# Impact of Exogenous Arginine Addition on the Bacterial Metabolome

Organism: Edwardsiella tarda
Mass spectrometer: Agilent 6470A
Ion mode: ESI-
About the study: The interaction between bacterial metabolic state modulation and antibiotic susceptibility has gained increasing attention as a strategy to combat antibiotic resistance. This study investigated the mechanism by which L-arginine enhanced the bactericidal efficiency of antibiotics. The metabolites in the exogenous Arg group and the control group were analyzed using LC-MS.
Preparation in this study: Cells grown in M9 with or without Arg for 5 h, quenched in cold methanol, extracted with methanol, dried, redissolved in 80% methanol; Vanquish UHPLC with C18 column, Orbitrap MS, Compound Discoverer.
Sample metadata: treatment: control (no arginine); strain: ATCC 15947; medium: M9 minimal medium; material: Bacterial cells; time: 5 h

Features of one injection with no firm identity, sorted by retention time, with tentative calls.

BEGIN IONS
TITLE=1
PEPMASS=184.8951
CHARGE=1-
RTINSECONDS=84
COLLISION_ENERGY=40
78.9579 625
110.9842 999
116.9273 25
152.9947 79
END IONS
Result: Reads as inorganic or metal-containing ion. Confidence 0.65. The spectrum may be mixed.

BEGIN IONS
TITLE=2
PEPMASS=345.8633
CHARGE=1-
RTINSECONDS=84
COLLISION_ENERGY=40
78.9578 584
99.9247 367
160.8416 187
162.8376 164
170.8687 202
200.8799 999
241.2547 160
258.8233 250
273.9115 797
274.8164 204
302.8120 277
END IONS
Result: Reads as inorganic or metal-containing ion. Confidence 0.65.

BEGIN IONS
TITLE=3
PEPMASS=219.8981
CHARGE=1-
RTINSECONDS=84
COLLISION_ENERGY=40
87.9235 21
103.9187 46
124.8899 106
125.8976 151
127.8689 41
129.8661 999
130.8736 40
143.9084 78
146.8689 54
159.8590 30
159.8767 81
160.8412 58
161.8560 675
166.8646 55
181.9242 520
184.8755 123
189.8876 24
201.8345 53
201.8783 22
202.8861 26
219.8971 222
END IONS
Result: Reads as inorganic or metal-containing ion. Confidence 0.65.
